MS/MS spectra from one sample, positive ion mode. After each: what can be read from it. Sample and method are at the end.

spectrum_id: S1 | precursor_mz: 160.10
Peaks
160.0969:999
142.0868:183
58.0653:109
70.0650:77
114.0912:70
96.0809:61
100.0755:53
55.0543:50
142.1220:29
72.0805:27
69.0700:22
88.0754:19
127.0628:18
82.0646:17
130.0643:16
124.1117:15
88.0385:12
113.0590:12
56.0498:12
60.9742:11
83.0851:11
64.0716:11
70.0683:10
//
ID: Small ions: 83.0851 C6H11+. No formula scored well. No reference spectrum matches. It comes off at 10.3 min.

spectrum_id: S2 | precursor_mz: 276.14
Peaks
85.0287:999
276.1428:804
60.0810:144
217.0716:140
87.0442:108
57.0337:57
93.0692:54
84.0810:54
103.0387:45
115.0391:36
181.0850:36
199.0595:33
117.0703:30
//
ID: Small ions: 84.0810 C5H10N+, 60.0810 C3H10N+, 57.0337 C3H5O+. No formula scored well. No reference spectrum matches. It comes off at 10.3 min.

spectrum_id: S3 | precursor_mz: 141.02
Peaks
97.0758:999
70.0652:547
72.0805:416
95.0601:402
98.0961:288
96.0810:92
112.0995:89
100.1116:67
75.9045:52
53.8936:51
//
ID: No formula scored well. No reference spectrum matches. It comes off at 10.3 min.

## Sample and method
Organism: Homo sapiens
Instrument: Q Exactive
Material: urine
Smoking: NonSmoker
Extract: chloroform/methanol/water (1:3:1)
Method: pHILIC, Q Exactive, positive mode MS/MS
Clinical group: resistant hypertension patients
Title: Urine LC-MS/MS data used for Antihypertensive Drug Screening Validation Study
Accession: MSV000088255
